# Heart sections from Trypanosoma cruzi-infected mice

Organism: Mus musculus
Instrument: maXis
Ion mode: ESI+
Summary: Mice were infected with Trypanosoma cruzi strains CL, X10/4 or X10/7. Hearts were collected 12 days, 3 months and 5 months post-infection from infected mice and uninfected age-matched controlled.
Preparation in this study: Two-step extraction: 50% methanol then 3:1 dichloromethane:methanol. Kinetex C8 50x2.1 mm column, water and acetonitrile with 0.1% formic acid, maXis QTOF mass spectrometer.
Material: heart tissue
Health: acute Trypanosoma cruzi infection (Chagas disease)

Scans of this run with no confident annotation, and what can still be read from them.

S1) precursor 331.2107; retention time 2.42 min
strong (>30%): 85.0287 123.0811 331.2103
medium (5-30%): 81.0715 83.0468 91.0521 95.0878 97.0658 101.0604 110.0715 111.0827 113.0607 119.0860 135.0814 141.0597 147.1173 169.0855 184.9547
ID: Best ion formula, uncertain: C17H31O6+. This spectrum alone may not be enough to confirm it. Estimated probability 0.58.
Annotated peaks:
- 331.2103 precursor
- 169.0855 C9H13O3+
- 147.1173 C11H15+
- 135.0814 C9H11O+
- 123.0811 C8H11O+
- 119.0860 C9H11+
- 113.0607 C6H9O2+
- 101.0604 C5H9O2+
- 97.0658 C6H9O+
- 85.0287 C4H5O2+
- 81.0715 C6H9+

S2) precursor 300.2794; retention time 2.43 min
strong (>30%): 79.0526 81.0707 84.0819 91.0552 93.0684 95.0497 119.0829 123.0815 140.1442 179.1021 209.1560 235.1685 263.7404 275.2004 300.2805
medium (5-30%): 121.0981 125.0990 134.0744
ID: By mass alone: 84.0819 C5H10N+, 81.0707 C6H9+. Commonly read as 84.0819 (lysine or pipecolate immonium), though other structures fit.

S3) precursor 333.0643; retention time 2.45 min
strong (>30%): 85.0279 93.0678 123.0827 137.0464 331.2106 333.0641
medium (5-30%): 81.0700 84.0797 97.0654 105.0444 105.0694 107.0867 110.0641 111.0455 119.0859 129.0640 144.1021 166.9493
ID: Best ion formula, uncertain: C12H14N4NaO4S+. This ion alone may not settle the call. Estimated probability 0.79.
Annotated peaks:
- 333.0641 precursor
- 137.0464 C5H5N4O+
- 119.0859 C9H11+
- 111.0455 C6H7O2+
- 107.0867 C8H11+
- 97.0654 C6H9O+
- 84.0797 C5H10N+
- 81.0700 C6H9+

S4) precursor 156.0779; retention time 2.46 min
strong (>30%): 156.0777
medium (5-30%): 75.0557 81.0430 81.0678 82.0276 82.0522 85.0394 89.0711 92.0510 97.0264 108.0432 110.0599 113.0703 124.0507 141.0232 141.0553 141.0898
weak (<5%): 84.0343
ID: Likely formula C6H9N3O2 ([M+H]+, ion C6H10N3O2+). This scan alone may not settle the call. Estimated probability 0.86.
Annotated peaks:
- 156.0777 precursor
- 124.0507 C5H6N3O+ (loss of CH4O)
- 113.0703 C5H9N2O+ (loss of HNCO)
- 89.0711 C3H9N2O+ (loss of C3HNO)
- 85.0394 C3H5N2O+ (loss of C3H5NO)
- 82.0276 C4H4NO+ (loss of C2H6N2O)
- 81.0430 C4H5N2+ (loss of C2H5NO2)
- 75.0557 C2H7N2O+ (loss of C4H3NO)
Candidates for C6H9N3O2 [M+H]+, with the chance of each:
- 4-Amino-2,6-dimethoxypyrimidine, COc1cc(N)nc(OC)n1 36%
- 4-amino-6-methoxy-1-methylpyrimidin-2-one, COc1cc(N)nc(=O)n1C 6%
- something else 58%

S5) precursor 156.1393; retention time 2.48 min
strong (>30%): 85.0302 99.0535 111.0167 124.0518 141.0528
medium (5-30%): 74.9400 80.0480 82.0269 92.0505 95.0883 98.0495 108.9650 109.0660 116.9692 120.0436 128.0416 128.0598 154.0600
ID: Best ion formula, uncertain: C9H18NO+. This scan alone may not settle the call. Much of the strong signal is not assigned to this ion.

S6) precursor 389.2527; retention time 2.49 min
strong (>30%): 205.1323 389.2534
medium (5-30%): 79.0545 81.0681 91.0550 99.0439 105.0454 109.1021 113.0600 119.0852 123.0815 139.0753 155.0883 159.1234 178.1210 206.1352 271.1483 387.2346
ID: By mass alone: 109.1021 C8H13+.

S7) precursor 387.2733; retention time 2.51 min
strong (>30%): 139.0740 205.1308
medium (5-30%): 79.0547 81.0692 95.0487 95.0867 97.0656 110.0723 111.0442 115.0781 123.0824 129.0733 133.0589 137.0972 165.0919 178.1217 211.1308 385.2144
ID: Composition C20H36N4NaO2+; not identified further. This scan alone may not settle the call. Estimated probability 0.95.
Annotated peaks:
- 205.1308 C10H18N2NaO+
- 165.0919 C10H13O2+
- 137.0972 C9H13O+
- 123.0824 C8H11O+
- 111.0442 C6H7O2+
- 110.0723 C5H8N3+
- 97.0656 C6H9O+
- 95.0867 C7H11+
- 79.0547 C6H7+

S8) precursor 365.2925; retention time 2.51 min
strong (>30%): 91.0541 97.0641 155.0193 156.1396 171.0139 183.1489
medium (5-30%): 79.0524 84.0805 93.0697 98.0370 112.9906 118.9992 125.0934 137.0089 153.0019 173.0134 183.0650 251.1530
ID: Best ion formula, uncertain: C20H37N4O2+. This scan alone may not settle the call.

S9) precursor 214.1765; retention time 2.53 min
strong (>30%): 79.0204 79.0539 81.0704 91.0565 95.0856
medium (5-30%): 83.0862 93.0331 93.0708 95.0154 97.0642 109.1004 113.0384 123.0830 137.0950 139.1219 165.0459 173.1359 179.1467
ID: No annotation.

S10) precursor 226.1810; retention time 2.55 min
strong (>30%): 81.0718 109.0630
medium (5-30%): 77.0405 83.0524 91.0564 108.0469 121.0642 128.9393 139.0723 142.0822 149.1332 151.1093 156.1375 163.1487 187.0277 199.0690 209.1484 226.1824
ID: Composition C13H24NO2+; not identified further. This scan alone may not settle the call. Much of the strong signal is not assigned to this ion.

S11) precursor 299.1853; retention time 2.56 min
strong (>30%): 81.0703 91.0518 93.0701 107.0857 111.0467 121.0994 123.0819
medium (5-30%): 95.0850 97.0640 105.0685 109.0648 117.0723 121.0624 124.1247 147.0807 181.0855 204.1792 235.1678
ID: Tentatively Artemether, COC1OC2OC3(C)CCC4C(C)CCC(C1C)C24OO3 (C16H26O5, [M+H]+). Estimated probability 0.58.
Annotated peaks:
- 235.1678 C15H23O2+ (loss of CH2O2 + H2O)
- 181.0855 C10H13O3+
- 147.0807 C10H11O+
- 123.0819 C8H11O+
- 109.0648 C7H9O+
- 107.0857 C8H11+
- 105.0685 C8H9+
- 97.0640 C6H9O+
- 95.0850 C7H11+
- 93.0701 C7H9+
- 81.0703 C6H9+
Candidates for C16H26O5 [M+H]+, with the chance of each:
- Artemether, COC1OC2OC3(C)CCC4C(C)CCC(C1C)C24OO3 58%
- something else 42%

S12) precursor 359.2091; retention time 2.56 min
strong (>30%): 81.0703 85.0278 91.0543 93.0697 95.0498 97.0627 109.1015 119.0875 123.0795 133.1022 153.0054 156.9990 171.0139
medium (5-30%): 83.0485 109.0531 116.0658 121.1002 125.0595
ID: Unknown.

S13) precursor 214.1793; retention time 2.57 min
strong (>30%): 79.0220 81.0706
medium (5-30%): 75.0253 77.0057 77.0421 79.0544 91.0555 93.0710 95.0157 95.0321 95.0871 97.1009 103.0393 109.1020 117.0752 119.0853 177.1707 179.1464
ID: Likely formula C12H20O2 ([M+NH4]+, ion C12H24NO2+). Much of the strong signal is not assigned to this ion.

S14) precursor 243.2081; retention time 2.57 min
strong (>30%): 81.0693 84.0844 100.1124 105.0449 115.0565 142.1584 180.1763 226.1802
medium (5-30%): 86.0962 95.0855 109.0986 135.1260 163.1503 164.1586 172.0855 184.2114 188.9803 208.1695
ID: Neutral losses: NH3 to 226.1802, H2O + NH3 to 208.1695. By mass alone: 142.1584 C9H20N+, 100.1124 C6H14N+, 86.0962 C5H12N+. Commonly read as 86.0962 (leucine or isoleucine immonium), though other structures fit. Ranked ion formulas (unconfirmed): C13H27N2O2+ 0.35.

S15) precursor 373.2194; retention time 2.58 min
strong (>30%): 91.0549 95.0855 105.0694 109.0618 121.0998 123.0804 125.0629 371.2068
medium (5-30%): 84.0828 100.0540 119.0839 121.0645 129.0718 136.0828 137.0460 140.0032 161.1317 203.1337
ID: By mass alone: 84.0828 C5H10N+. Commonly read as 84.0828 (lysine or pipecolate immonium), though other structures fit.

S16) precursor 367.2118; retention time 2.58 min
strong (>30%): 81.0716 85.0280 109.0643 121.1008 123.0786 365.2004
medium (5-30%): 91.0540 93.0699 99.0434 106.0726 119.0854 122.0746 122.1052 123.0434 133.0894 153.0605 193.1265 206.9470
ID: Best ion formula, uncertain: C20H31O6+. Estimated probability 0.59.
Annotated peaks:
- 123.0434 C7H7O2+
- 121.1008 C9H13+
- 119.0854 C9H11+
- 109.0643 C7H9O+
- 99.0434 C5H7O2+
- 93.0699 C7H9+
- 91.0540 C7H7+
- 85.0280 C4H5O2+
- 81.0716 C6H9+

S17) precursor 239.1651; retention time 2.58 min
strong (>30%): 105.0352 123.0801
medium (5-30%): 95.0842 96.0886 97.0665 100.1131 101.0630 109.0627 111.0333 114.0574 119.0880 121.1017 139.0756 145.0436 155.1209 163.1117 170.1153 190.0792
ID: Best ion formula, uncertain: C14H23O3+. Estimated probability 0.72.
Annotated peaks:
- 163.1117 C11H15O+ (loss of C3H8O2)
- 139.0756 C8H11O2+
- 123.0801 C8H11O+
- 121.1017 C9H13+
- 105.0352 C7H5O+
- 97.0665 C6H9O+
- 95.0842 C7H11+
Candidates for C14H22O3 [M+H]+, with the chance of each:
- 2-[(3S,4R)-4-methyl-2-oxo-3-(3-oxobutyl)cyclohexyl]propanal, CC(=O)CCC1C(=O)C(C(C)C=O)CCC1C 15%
- CC1(C)CC2C(=O)CCC3OC3(C)CC(O)C21 6%
- methyl 2-(2-methyl-5-oxo-4-pentylcyclopenten-1-yl)acetate, CCCCCC1CC(C)=C(CC(=O)OC)C1=O 3%
- something else 76%

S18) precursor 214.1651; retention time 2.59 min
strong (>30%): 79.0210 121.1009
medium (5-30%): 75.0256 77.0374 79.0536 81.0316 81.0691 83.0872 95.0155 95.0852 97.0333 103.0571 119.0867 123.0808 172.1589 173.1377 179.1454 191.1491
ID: By mass alone: 83.0872 C6H11+.

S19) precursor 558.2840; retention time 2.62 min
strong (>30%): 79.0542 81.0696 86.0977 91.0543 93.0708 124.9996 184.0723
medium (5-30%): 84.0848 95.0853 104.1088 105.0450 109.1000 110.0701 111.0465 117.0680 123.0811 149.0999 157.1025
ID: By mass alone: 104.1088 C5H14NO+, 93.0708 C7H9+, 86.0977 C5H12N+. Commonly read as 104.1088 (choline), though other structures fit.

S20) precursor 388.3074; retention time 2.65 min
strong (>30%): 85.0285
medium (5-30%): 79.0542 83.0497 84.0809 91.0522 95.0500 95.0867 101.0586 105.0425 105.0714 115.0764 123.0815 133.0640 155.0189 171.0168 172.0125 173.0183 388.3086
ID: Likely formula C21H41NO5 ([M+H]+, ion C21H42NO5+). This scan alone may not settle the call. Estimated probability 0.85.
Annotated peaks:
- 388.3086 precursor
- 133.0640 C9H9O+
- 123.0815 C8H11O+
- 115.0764 C6H11O2+
- 105.0714 C8H9+
- 101.0586 C5H9O2+
- 95.0867 C7H11+
- 95.0500 C6H7O+
- 85.0285 C4H5O2+
- 84.0809 C5H10N+
- 83.0497 C5H7O+
- 79.0542 C6H7+

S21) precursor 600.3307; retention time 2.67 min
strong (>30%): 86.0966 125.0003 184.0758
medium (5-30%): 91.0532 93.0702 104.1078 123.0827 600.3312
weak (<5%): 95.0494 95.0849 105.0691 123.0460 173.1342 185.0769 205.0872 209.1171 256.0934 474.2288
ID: Composition C30H51NO9P+; not identified further. Class: Glycerophospholipids. Estimated probability 0.94.
Annotated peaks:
- 600.3312 precursor
- 209.1171 C12H17O3+
- 205.0872 C12H13O3+
- 173.1342 C13H17+
- 123.0460 C7H7O2+
- 105.0691 C8H9+
- 104.1078 C5H14NO+
- 95.0849 C7H11+
- 95.0494 C6H7O+
- 93.0702 C7H9+
- 91.0532 C7H7+
- 86.0966 C5H12N+

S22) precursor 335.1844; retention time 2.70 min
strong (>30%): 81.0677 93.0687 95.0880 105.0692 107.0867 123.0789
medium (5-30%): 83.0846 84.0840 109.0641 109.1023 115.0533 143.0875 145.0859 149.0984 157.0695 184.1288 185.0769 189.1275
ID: Best ion formula, uncertain: C19H27O5+. Much of the strong signal is not assigned to this ion.

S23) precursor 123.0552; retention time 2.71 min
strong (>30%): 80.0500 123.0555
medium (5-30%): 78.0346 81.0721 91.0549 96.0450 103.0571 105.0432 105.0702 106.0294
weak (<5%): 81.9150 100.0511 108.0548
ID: Likely Nicotinamide, NC(=O)c1cccnc1 (C6H6N2O, [M+H]+). Class: Pyridines and derivatives. Estimated probability 0.86.
Annotated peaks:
- 123.0555 precursor
- 106.0294 C6H4NO+ (loss of NH3)
- 105.0432 C6H5N2+ (loss of H2O)
- 96.0450 C5H6NO+ (loss of HCN)
- 80.0500 C5H6N+ (loss of HNCO)
- 78.0346 C5H4N+ (loss of CH3NO)
Candidates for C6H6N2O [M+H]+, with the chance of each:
- Nicotinamide, NC(=O)c1cccnc1 86%
- something else 14%

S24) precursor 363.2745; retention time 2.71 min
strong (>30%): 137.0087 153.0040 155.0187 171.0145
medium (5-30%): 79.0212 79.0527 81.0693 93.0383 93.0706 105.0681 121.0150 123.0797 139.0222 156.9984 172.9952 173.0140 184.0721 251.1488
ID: By mass alone: 93.0706 C7H9+.

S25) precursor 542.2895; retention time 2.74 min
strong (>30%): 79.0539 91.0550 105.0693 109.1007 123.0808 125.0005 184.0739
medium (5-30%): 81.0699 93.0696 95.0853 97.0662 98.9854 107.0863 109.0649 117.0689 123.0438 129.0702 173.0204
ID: By mass alone: 107.0863 C8H11+.
